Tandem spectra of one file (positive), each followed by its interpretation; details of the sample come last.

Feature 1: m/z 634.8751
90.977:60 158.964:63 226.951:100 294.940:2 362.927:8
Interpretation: Likely inorganic or metal-containing ion. tR 0.3 min.

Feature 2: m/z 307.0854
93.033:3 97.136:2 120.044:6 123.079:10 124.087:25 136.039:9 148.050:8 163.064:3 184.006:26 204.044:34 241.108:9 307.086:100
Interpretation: Likely Cc1cc(C)nc(NS(=O)(=O)c2ccc(NC=O)cc2)n1 (C13H14N4O3S, [M+H]+). Class: Benzene and substituted derivatives. tR 2.2 min.
Ranked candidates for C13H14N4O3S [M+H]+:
- Cc1cc(C)nc(NS(=O)(=O)c2ccc(NC=O)cc2)n1, p=72%
- not listed, p=28%
Annotated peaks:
- 307.086 C13H15N4O3S+ precursor
- 241.108 C13H13N4O+
- 204.044 C6H10N3O3S+
- 184.006 C7H6NO3S+
- 148.050 C7H6N3O+
- 136.039 C7H6NO2+
- 124.087 C6H10N3+
- 123.079 C6H9N3+•
- 120.044 C7H6NO+
- 93.033 C6H5O+

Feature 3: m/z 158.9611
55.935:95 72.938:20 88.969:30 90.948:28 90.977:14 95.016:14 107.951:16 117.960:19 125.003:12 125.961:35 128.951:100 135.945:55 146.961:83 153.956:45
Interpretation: Likely inorganic or metal-containing ion. tR 2.2 min.

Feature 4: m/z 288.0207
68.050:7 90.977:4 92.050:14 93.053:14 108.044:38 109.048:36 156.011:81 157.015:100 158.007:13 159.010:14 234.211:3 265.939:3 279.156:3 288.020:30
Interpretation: Tentatively Cc1onc(NS(=O)(=O)c2ccc(N)cc2)c1Cl (C10H10ClN3O3S, [M+H]+). tR 2.5 min.
Ranked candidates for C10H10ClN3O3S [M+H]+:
- Cc1onc(NS(=O)(=O)c2ccc(N)cc2)c1Cl, p=65%
- not listed, p=35%
Annotated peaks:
- 288.020 C10H11ClN3O3S+ precursor
- 159.010 C6H7O3S+
- 156.011 C6H6NO2S+
- 108.044 C6H6NO+
- 92.050 C6H6N+
- 68.050 C4H6N+

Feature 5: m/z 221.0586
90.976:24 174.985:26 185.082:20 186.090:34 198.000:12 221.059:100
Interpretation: The ion is C10H10ClN4+. This scan alone may not settle the call. tR 2.6 min.

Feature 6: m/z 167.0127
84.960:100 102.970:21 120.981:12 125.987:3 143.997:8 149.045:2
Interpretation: Likely inorganic or metal-containing ion. tR 2.6 min.

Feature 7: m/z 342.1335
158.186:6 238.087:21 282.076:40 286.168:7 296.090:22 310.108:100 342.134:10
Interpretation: Best ion formula, uncertain: C19H20NO5+. tR 2.9 min.
Annotated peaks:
- 342.134 C19H20NO5+ precursor
- 310.108 C18H16NO4+
- 282.076 C16H12NO4+
- 238.087 C15H12NO2+

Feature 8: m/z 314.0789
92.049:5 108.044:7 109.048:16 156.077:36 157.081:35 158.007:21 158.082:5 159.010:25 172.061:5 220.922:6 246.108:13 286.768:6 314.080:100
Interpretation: Not annotated. tR 3.2 min.

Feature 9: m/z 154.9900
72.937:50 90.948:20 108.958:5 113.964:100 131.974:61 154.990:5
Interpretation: Likely inorganic or metal-containing ion. tR 3.2 min.

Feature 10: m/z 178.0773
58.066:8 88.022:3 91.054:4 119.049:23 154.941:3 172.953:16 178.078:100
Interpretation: No annotation. tR 3.8 min.

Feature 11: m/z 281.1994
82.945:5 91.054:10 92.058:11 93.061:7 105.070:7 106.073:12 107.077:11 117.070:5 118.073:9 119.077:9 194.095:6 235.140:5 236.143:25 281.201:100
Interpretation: Neutral losses: C2H7N to 236.143. tR 3.9 min.

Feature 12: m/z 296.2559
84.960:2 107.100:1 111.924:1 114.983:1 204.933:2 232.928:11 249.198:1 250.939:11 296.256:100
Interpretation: Likely inorganic or metal-containing ion. tR 4.3 min.

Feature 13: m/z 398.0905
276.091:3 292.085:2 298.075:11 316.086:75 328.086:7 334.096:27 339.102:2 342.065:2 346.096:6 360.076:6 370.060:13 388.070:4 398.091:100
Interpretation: Neutral losses: C2H4 to 370.060. Ranked ion formulas (unconfirmed): C17H20NO8S+ (88% of fragment height); C20H17ClN3O4+ (88% of fragment height). Assuming C17H20NO8S+: fragments: 370.060 C15H16NO8S+, 360.076 C14H18NO8S+, 328.086 C14H18NO6S+, 316.086 C13H18NO6S+, 298.075 C13H16NO5S+. tR 4.6 min.

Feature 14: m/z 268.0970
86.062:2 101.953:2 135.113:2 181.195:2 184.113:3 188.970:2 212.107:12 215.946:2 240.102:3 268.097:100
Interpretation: The ion is C16H14NO3+. This scan alone may not settle the call. tR 4.8 min.
Ranked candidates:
- Coumarin 343, O=C(O)c1cc2cc3c4c(c2oc1=O)CCCN4CCC3 as [M+H-H2O]+, p=30%
- 1-(4-methoxyphenyl)-4-phenylazetidine-2,3-dione, COc1ccc(N2C(=O)C(=O)C2c2ccccc2)cc1 as [M+H]+, p=3%
- not listed, p=67%
Annotated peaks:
- 268.097 C16H14NO3+ precursor
- 240.102 C15H14NO2+
- 212.107 C14H14NO+
- 184.113 C13H14N+

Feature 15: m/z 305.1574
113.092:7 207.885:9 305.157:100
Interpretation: The ion is C12H26NaO7+. This ion alone may not settle the call. tR 5.9 min.

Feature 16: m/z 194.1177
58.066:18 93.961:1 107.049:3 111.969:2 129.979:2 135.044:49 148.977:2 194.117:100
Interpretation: C11H16NO2+; most likely C11H16NO2 as [M]+. No structure assigned. tR 6.0 min.
Ranked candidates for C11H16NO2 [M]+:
- (4-carboxyphenyl)methyl-trimethylazanium, C[N+](C)(C)Cc1ccc(C(=O)O)cc1, p=52%
- (3-carboxyphenyl)methyl-trimethylazanium, C[N+](C)(C)Cc1cccc(C(=O)O)c1, p=6%
- not listed, p=42%
Annotated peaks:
- 194.117 C11H16NO2+ precursor
- 135.044 C8H7O2+
- 107.049 C7H7O+
- 58.066 C3H8N+

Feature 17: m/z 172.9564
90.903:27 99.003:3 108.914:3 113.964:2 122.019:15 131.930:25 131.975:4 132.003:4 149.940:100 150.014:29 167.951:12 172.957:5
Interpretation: Likely inorganic or metal-containing ion. tR 10.4 min.

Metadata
Mass spectrometer: Q Exactive
This injection: run type: standard
Title: Bacteriophage
MassIVE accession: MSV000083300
